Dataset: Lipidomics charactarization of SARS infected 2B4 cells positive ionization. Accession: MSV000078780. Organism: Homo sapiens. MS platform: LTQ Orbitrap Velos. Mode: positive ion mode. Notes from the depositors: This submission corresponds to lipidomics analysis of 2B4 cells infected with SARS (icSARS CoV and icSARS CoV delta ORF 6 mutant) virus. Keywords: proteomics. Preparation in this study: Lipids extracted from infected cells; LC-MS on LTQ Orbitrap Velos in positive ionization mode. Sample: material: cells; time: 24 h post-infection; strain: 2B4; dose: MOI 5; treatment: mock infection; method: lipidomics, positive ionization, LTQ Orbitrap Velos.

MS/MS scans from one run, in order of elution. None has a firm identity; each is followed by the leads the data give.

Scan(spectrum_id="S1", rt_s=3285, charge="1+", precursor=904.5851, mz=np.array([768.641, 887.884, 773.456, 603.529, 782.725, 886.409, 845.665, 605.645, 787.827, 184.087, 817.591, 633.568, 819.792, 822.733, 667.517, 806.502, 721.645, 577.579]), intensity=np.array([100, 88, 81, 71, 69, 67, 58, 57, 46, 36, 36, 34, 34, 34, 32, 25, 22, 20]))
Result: Best ion formula, uncertain: C47H87NO13P+. This scan alone may not settle the call.

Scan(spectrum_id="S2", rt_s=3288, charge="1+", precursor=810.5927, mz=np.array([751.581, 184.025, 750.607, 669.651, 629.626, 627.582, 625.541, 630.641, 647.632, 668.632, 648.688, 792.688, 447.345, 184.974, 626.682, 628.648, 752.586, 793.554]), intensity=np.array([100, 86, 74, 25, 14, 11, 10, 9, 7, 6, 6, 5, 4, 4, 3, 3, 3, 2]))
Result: Best ion formula, uncertain: C46H85NO8P+. This scan alone may not settle the call.

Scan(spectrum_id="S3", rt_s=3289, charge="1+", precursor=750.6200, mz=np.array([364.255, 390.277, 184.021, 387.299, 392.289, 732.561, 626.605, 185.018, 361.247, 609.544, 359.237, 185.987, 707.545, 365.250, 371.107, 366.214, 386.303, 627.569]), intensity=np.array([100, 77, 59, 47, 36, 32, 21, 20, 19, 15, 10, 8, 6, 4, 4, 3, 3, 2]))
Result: Best ion formula, uncertain: C45H84NO7+.

Scan(spectrum_id="S4", rt_s=3290, charge="1+", precursor=852.6800, mz=np.array([711.692, 184.035, 710.700, 653.685, 794.654, 709.684, 835.537, 793.654, 185.019]), intensity=np.array([100, 45, 12, 7, 7, 6, 3, 3, 3]), ion=["", "C4H11NO5P+", "C45H92NO4+", "", "", "C49H89O2+", "", "", ""])
Result: Ion C50H95NO7P+, likely [M+H]+ of C50H94NO7P; structure open. Class: Glycerophospholipids. Estimated probability 0.84.

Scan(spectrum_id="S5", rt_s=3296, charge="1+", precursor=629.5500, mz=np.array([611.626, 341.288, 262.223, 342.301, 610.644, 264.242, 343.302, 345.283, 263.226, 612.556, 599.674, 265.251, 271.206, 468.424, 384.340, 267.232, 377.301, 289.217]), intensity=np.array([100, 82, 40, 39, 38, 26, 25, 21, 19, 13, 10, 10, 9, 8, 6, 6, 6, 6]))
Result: Best ion formula, uncertain: C41H73O4+. This scan alone may not settle the call. Some main peaks are unassigned, so the spectrum may be mixed.

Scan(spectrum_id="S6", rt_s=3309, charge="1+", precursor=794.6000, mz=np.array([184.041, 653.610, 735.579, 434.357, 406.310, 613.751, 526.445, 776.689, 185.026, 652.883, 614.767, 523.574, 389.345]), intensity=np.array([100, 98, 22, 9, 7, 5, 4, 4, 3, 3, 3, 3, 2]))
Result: Best ion formula, uncertain: C46H85NO7P+. This scan alone may not settle the call.

Scan(spectrum_id="S7", rt_s=3323, charge="1+", precursor=812.6100, mz=np.array([650.694, 627.586, 184.043, 753.614, 752.610, 631.694, 632.696, 649.716, 756.607, 651.478, 794.730, 185.054, 755.456, 671.621, 628.588, 630.692, 725.578, 629.630]), intensity=np.array([100, 69, 57, 22, 21, 16, 9, 8, 6, 5, 5, 5, 4, 4, 3, 3, 3, 3]), ion=["", "", "", "C43H87NaO6P+", "", "", "", "", "", "", "", "", "", "", "", "", "", ""])
Result: Best ion formula, uncertain: C44H88NNaO8P+. Class: Glycerophospholipids. Estimated probability 0.62.

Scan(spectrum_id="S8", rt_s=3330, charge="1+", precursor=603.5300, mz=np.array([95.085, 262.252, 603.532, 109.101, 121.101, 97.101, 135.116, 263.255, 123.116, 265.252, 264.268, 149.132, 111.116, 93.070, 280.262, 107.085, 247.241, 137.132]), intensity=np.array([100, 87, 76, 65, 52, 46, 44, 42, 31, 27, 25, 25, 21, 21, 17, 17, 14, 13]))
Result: By mass alone: 149.132 C11H17+, 137.132 C10H17+, 135.116 C10H15+, 123.116 C9H15+, 121.101 C9H13+, 111.116 C8H15+, 109.101 C8H13+, 107.085 C8H11+, 97.101 C7H13+, 95.085 C7H11+, 93.070 C7H9+.

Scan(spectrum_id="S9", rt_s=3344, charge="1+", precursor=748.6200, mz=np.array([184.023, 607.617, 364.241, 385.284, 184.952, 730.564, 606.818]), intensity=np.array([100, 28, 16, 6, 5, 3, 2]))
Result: Best ion formula, uncertain: C42H87NO7P+. This scan alone may not settle the call.

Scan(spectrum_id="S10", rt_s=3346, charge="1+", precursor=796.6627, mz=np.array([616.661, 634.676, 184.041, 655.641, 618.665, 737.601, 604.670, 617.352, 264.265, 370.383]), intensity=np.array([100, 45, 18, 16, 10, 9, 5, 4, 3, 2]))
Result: Ion formula C47H90NO8+; adduct and structure open. This scan alone may not settle the call.

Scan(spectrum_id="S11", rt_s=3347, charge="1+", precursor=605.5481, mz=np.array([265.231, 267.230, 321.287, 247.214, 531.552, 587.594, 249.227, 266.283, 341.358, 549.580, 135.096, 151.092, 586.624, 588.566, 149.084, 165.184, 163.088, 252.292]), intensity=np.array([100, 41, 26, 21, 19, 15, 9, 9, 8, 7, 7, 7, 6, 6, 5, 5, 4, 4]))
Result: Ion formula C39H73O4+; adduct and structure open. This scan alone may not settle the call.

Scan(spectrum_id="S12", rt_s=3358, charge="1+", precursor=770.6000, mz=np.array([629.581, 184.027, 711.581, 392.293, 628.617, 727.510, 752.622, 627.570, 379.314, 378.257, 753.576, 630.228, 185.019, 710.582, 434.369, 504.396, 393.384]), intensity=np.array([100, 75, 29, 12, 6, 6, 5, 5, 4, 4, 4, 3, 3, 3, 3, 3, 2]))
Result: Best ion formula, uncertain: C42H86NNaO7P+. Another ion of the same compound would help confirm this.

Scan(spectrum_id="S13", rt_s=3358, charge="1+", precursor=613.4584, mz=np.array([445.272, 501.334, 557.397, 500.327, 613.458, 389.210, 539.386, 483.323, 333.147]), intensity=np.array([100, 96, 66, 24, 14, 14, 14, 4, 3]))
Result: Mass differences fit C4H8 to 557.397. Formula candidates: C42H61O3+ (score 0.77, explains 100%). Top candidate: [M+H]+ of C42H60O3. Assuming C42H61O3+: fragments: 557.397 C38H53O3+, 539.386 C38H51O2+, 501.334 C34H45O3+, 483.323 C34H43O2+, 445.272 C30H37O3+, 389.210 C26H29O3+.

Scan(spectrum_id="S14", rt_s=3360, charge="1+", precursor=852.6800, mz=np.array([711.664, 184.020, 653.680, 835.509, 793.621, 792.681, 185.047, 794.656, 834.597, 579.634, 710.626, 669.648, 551.591]), intensity=np.array([100, 85, 14, 13, 7, 6, 6, 5, 4, 4, 4, 2, 2]), ion=["C48H87O3+", "", "C43H89O3+", "", "", "", "", "", "", "", "", "", ""])
Result: Best ion formula, uncertain: C50H95NO7P+. Class: Glycerophospholipids. Estimated probability 0.72.

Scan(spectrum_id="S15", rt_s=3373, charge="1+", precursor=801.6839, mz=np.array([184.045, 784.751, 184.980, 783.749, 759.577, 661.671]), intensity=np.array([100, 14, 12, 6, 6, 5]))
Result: Best ion formula, uncertain: C46H94N2O6P+. This scan alone may not settle the call.
